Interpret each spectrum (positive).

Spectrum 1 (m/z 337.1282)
203.1065;452 (C13H15O2+)
231.1014;466 (C14H15O3+)
245.1168;531 (C15H17O3+ (loss of C2H4O4))
273.1128;733 (C16H17O4+ (loss of CH2O2 + H2O))
273.1489;468
291.1241;627
301.1441;500
319.1209;728
319.1582;497
337.1323;999 (precursor)
Call: Ion formula probably C17H21O7+. RT 4.4 min.

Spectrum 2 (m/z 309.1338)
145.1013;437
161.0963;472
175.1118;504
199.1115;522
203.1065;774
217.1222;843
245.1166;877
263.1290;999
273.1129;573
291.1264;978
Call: Neutral losses: 2 H2O to 273.1129, CH2O2 to 263.1290. By mass alone: 145.1013 C11H13+. RT 4.5 min.

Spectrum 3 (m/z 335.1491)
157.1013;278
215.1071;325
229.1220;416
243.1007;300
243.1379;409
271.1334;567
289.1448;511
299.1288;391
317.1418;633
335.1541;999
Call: Neutral losses: 2 H2O to 299.1288, CH2O2 to 289.1448, CH2O2 + H2O to 271.1334. By mass alone: 157.1013 C12H13+. RT 4.7 min.

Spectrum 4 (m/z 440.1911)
313.1438;436 (C19H21O4+)
341.1387;539 (C20H21O5+ (loss of CH9NO4))
345.1346;363 (C19H21O6+ (loss of C2H9NO3))
359.1125;354 (C19H19O7+ (loss of C2H11NO2))
359.1497;731 (C20H23O6+ (loss of CH7NO3))
377.1638;508
387.1439;730 (C21H23O7+ (loss of 2 H2O + NH3))
405.1158;504
405.1582;999
423.1708;677
Call: Ion formula probably C21H30NO9+. This ion alone may not settle the call. RT 4.7 min.

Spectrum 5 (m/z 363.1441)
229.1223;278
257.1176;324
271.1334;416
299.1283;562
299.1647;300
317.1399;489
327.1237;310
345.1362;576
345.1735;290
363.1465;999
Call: Neutral losses: 2 H2O to 327.1237, CH2O2 to 317.1399, CH2O2 + H2O to 299.1283. RT 4.8 min.

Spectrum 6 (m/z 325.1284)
173.0961;643 (C12H13O+)
215.1068;655 (C14H15O2+)
219.1015;664 (C13H15O3+)
233.1171;766 (C14H17O3+ (loss of C2H4O4))
243.1020;554 (C15H15O3+ (loss of CH6O4))
261.1129;999 (C15H17O4+ (loss of CH2O2 + H2O))
279.1216;823
289.1076;532 (C16H17O5+ (loss of 2 H2O))
307.1196;787
325.1291;684 (precursor)
Call: Ion C16H21O7+, likely [M+H]+ of C16H20O7; structure open. RT 4.8 min.

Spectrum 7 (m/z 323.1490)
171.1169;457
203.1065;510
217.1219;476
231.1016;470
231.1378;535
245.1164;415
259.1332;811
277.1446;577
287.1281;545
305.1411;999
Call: Neutral losses: 2 H2O to 287.1281, CH2O2 to 277.1446, CH2O2 + H2O to 259.1332. By mass alone: 171.1169 C13H15+. RT 4.8 min.

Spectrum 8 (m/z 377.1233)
269.1176;620 (C17H17O3+)
273.1126;568 (C16H17O4+)
287.1281;720 (C17H19O4+ (loss of C2H2O4))
297.1489;633
315.1232;974 (C18H19O5+ (loss of CH2O3))
315.1598;742
333.1344;715 (C18H21O6+ (loss of CO2))
343.1553;661
361.1303;999
361.1687;718
Call: Ion formula probably C19H21O8+. This ion alone may not settle the call. RT 4.8 min.

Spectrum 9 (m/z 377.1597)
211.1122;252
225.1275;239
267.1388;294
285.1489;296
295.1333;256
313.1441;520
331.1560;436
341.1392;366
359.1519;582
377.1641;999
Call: Neutral losses: 2 H2O to 341.1392, CH2O2 + H2O to 313.1441. RT 4.8 min.

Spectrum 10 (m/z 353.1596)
215.1071;637 (C14H15O2+)
229.1225;593 (C15H17O2+)
243.1382;557 (C16H19O2+)
271.1330;714 (C17H19O3+ (loss of CH6O4))
289.1075;712 (C16H17O5+ (loss of C2H8O2))
289.1437;999 (C17H21O4+ (loss of CH2O2 + H2O))
317.1391;823 (C18H21O5+ (loss of 2 H2O))
335.1124;683
335.1504;942
353.1611;637 (precursor)
Call: Ion C18H25O7+, likely [M+H]+ of C18H24O7; structure open. RT 4.9 min.
Possible structures for C18H24O7 [M+H]+ (probability): CC1C(=O)OC2CC34C5CC(C(C)(C)C)C3C(O)OC4(C(=O)O5)C21O: 6%; CC(O)C1OC(=O)CC2C1CC1OC(=O)C3(C)C(O)C4OC4C2(C)C13 (in silico): 5%; something else: 89%

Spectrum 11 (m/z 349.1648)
243.1379;174 (C16H19O2+)
257.1178;200 (C16H17O3+ (loss of C3H8O3))
285.1128;213 (C17H17O4+ (loss of C2H8O2))
285.1486;233 (C18H21O3+ (loss of CH2O2 + H2O))
303.1236;225 (C17H19O5+ (loss of C2H6O))
303.1599;159 (C18H23O4+ (loss of CH2O2))
313.1441;194 (C19H21O4+ (loss of 2 H2O))
317.1941;999
331.1186;222
331.1572;284
Call: Ion C19H25O6+, likely [M+H]+ of C19H24O6; structure open. RT 4.9 min.

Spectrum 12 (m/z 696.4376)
87.0442;172 (C4H7O2+)
89.0598;999 (C4H9O2+ (piece *CCOCCO))
107.0703;44 (C4H11O3+ (piece *OCCOCCO))
131.0699;51 (C6H11O3+)
133.0859;615 (C6H13O3+ (piece *CCOCCOCCO))
177.1122;203 (C8H17O4+ (piece *CCOCCOCCOCCO))
262.1889;25
345.8716;25
Call: [M+NH4]+ of C30H62O16, probably HO-PEG15-OH, OCCOCCOCCOCCOCCOCCOCCOCCOCCOCCOCCOCCOCCOCCOCCO. Likely class: Organooxygen compounds. RT 4.9 min.
Possible structures for C30H62O16 [M+NH4]+ (probability): HO-PEG15-OH, OCCOCCOCCOCCOCCOCCOCCOCCOCCOCCOCCOCCOCCOCCOCCO: 89%; something else: 11%

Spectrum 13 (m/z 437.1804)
281.1171;555
295.1333;552 (C19H19O3+)
299.1283;558 (C18H19O4+)
313.1442;628 (C19H21O4+)
327.1604;662 (C20H23O4+)
355.1545;961 (C21H23O5+ (loss of CH6O4))
373.1217;628
373.1683;939
401.1620;815
419.1783;999
Call: Ion C22H29O9+, likely [M+H]+ of C22H28O9; structure open. RT 5.0 min.

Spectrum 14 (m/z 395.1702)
243.1385;425 (C16H19O2+)
271.1334;517 (C17H19O3+)
285.1487;584 (C18H21O3+)
313.1439;751 (C19H21O4+ (loss of CH6O4))
331.1545;824 (C19H23O5+ (loss of CH2O2 + H2O))
341.1389;446 (C20H21O5+ (loss of 3 H2O))
349.1279;433 (C18H21O7+ (loss of C2H6O))
359.1497;818 (C20H23O6+ (loss of 2 H2O))
377.1612;999
395.1725;685 (precursor)
Call: Ion C20H27O8+, likely [M+H]+ of C20H26O8; structure open. Likely class: Prenol lipids. RT 5.1 min.

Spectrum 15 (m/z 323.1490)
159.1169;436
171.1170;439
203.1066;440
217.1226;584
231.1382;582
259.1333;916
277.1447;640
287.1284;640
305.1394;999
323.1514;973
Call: Neutral losses: H2O to 305.1394, 2 H2O to 287.1284, CH2O2 to 277.1447, CH2O2 + H2O to 259.1333. By mass alone: 171.1170 C13H15+, 159.1169 C12H15+. RT 5.2 min.

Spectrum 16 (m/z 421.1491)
297.1487;312 (C19H21O3+)
311.1284;308 (C19H19O4+)
339.1599;340
357.1332;383 (C20H21O6+ (loss of CH2O2 + H2O))
357.1708;450
375.1398;293
385.1679;398
403.1400;395 (C21H23O8+ (loss of H2O))
403.1855;507
421.1496;999 (precursor)
Call: Composition C21H25O9+; not identified further. A better scan would help confirm this. RT 5.2 min.

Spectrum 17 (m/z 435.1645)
255.1378;260 (C17H19O2+)
325.1434;318 (C20H21O4+)
343.1545;280 (C20H23O5+ (loss of C2H4O4))
353.1385;410 (C21H21O5+ (loss of CH6O4))
371.1490;462 (C21H23O6+ (loss of CH2O2 + H2O))
389.1590;333 (C21H25O7+ (loss of CH2O2))
399.1373;360
399.1903;256
417.1501;577
435.1652;999 (precursor)
Call: Ion formula probably C22H27O9+. RT 5.2 min.

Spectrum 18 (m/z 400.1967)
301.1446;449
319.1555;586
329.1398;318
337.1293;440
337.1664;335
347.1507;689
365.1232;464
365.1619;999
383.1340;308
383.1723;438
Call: Ion C19H30NO8+, likely [M+NH4]+ of C19H26O8; structure open. RT 5.3 min.

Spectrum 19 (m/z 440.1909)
313.1436;416 (C19H21O4+)
317.1390;309 (C18H21O5+)
331.1547;324 (C19H23O5+)
341.1386;471 (C20H21O5+ (loss of CH9NO4))
359.1494;728 (C20H23O6+ (loss of CH7NO3))
377.1615;541
387.1427;789
405.1535;999
423.1653;721 (C21H27O9+ (loss of NH3))
440.1874;319 (precursor)
Call: Composition C21H30NO9+; not identified further. RT 5.3 min.

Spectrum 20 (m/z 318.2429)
161.1326;34 (C12H17+)
173.1332;37 (C13H17+)
221.1535;53 (C14H21O2+ (loss of C6H11N))
229.1956;74 (C17H25+ (loss of C3H7NO2))
255.1231;34
283.1179;30
289.2164;133 (C19H29O2+ (loss of CH3N))
300.1259;40
300.1625;30
318.2433;999 (precursor)
Call: Ion C20H32NO2+, likely [M+H]+ of C20H31NO2; structure open. RT 5.4 min.

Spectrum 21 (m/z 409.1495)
257.1175;537 (C16H17O3+)
327.1598;748
345.1337;830 (C19H21O6+ (loss of CH2O2 + H2O))
345.1705;751
363.1444;571 (C19H23O7+ (loss of CH2O2))
373.1278;543 (C20H21O7+ (loss of 2 H2O))
373.1660;679
391.1391;822 (C20H23O8+ (loss of H2O))
391.1769;697
409.1477;999 (precursor)
Call: Tentatively Eurycomanone, C=C1C(O)C2(O)OCC34C(CC5C(C)=CC(=O)C(O)C5(C)C23)OC(=O)C(O)C14O or a related isomer (C20H24O9, [M+H]+). RT 5.5 min.
Possible structures for C20H24O9 [M+H]+ (probability): Eurycomanone, C=C1C(O)C2(O)OCC34C(CC5C(C)=CC(=O)C(O)C5(C)C23)OC(=O)C(O)C14O: 16%; CC1C(=O)OC2C(O)C34C5CC(C(C)(C)C)C36CC(=O)OC6OC4(C(=O)O5)C12O: 7%; CC1=CC(=O)C(O)C2(C)C1CC1OC(=O)C(O)C3(O)C(C)C4(O)C(=O)OCC13C42: 4%; something else: 73%

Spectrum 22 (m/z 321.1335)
215.1068;539 (C14H15O2+)
229.1224;571 (C15H17O2+ (loss of C2H4O4))
257.1177;550 (C16H17O3+ (loss of CH2O2 + H2O))
257.1539;599
275.1283;548 (C16H19O4+ (loss of CH2O2))
275.1647;504
285.1488;473
303.1235;739 (C17H19O5+ (loss of H2O))
303.1602;880
321.1340;999 (precursor)
Call: Ion C17H21O6+, likely [M+H]+ of C17H20O6; structure open. RT 5.5 min.

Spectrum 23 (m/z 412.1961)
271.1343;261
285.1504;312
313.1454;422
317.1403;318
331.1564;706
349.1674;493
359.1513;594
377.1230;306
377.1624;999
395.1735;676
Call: Composition C20H30NO8+; not identified further. A better scan would help confirm this. RT 5.5 min.

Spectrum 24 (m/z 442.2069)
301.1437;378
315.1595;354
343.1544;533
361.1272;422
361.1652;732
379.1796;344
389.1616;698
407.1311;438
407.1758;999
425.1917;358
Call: Ion C21H32NO9+, likely [M+NH4]+ of C21H28O9; structure open. RT 5.5 min.

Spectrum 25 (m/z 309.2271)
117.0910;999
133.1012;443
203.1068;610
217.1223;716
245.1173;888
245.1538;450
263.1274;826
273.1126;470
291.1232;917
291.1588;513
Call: Ion C15H33O6+, likely [M+H]+ of C15H32O6; structure open. Much of the strong signal is not assigned to this ion. RT 5.6 min.

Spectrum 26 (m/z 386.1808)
245.1174;269 (C15H17O3+)
259.1325;289 (C16H19O3+)
277.1430;282 (C16H21O4+)
287.1273;321 (C17H19O4+ (loss of CH9NO4))
291.1223;276 (C16H19O5+ (loss of C2H9NO3))
305.1378;688 (C17H21O5+ (loss of CH7NO3))
323.1483;585 (C17H23O6+ (loss of CH5NO2))
333.1323;575
351.1430;999
369.1534;484
Call: Ion C18H28NO8+, likely [M+NH4]+ of C18H24O8; structure open. RT 5.6 min.

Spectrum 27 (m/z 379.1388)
255.1384;550 (C17H19O2+)
269.1538;508
297.1488;568
315.1229;633 (C18H19O5+ (loss of CH2O2 + H2O))
315.1595;857
333.1333;544 (C18H21O6+ (loss of CH2O2))
343.1547;827
361.1279;517 (C19H21O7+ (loss of H2O))
361.1656;958
379.1375;999 (precursor)
Call: Composition C19H23O8+; not identified further. RT 5.6 min.

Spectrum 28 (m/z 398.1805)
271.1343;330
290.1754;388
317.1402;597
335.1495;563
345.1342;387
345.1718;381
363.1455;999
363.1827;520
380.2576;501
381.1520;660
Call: Composition C19H28NO8+; not identified further. RT 5.7 min.

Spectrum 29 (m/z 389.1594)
149.0235;999 (C8H5O3+)
167.0340;87 (C8H7O4+)
299.1285;71 (C18H19O4+ (loss of C3H6O3))
309.1484;76 (C20H21O3+ (loss of CH4O4))
313.1438;80 (C19H21O4+ (loss of C2H4O3))
327.1225;70 (C19H19O5+ (loss of C2H6O2))
327.1594;157 (C20H23O4+ (loss of CH2O3))
345.1704;100 (C20H25O5+ (loss of CO2))
355.1546;103
373.1677;153
Call: Ion formula probably C21H25O7+. A better scan would help confirm this. RT 5.7 min.

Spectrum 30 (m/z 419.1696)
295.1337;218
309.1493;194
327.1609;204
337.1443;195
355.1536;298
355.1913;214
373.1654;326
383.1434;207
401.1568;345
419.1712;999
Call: Likely metal adduct ion. RT 5.9 min.

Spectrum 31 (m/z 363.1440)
257.1176;307 (C16H17O3+)
271.1335;414 (C17H19O3+ (loss of C2H4O4))
299.1284;438 (C18H19O4+ (loss of CH2O2 + H2O))
299.1646;660
317.1391;445 (C18H21O5+ (loss of CH2O2))
317.1761;401
327.1598;490
345.1339;488 (C19H21O6+ (loss of H2O))
345.1706;653
363.1430;999 (precursor)
Call: Composition C19H23O7+; not identified further. RT 5.9 min.

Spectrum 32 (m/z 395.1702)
271.1330;562 (C17H19O3+)
285.1485;581 (C18H21O3+)
303.1591;539 (C18H23O4+ (loss of C2H4O4))
313.1438;678 (C19H21O4+ (loss of CH6O4))
317.1385;516 (C18H21O5+ (loss of C2H6O3))
331.1540;999 (C19H23O5+ (loss of CH2O2 + H2O))
349.1648;581 (C19H25O6+ (loss of CH2O2))
359.1487;761 (C20H23O6+ (loss of 2 H2O))
377.1578;965
395.1707;843 (precursor)
Call: Ion C20H27O8+, likely [M+H]+ of C20H26O8; structure open. RT 6.2 min.

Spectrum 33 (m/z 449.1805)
107.0857;228 (C8H11+)
109.0648;229 (C7H9O+)
119.0855;226 (C9H11+)
367.1928;244
385.1617;328
403.1717;217
413.1510;228
413.2023;221
431.1636;369
449.1792;999 (precursor)
Call: Ion C23H29O9+, likely [M+H]+ of C23H28O9; structure open. A better scan would help confirm this. RT 6.2 min.

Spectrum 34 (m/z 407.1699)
255.1375;301 (C17H19O2+)
283.1321;313
297.1483;289 (C19H21O3+)
315.1585;299 (C19H23O4+ (loss of C2H4O4))
325.1426;353
343.1533;552
361.1641;408 (C20H25O6+ (loss of CH2O2))
371.1453;421
389.1572;475
407.1687;999 (precursor)
Call: Ion C21H27O8+, likely [M+H]+ of C21H26O8; structure open. RT 6.2 min.

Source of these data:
Source given for the study: environmental samples
Acquired on: Q Exactive
Preparation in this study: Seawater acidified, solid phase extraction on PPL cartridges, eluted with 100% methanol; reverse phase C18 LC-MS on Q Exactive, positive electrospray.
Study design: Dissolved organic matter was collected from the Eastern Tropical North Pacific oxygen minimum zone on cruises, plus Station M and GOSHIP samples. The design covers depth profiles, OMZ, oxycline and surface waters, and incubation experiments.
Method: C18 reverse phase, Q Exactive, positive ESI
Extract: solid phase extraction (PPL), methanol
Material: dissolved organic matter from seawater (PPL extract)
Dataset: Lab ETNP 2017 and 2018
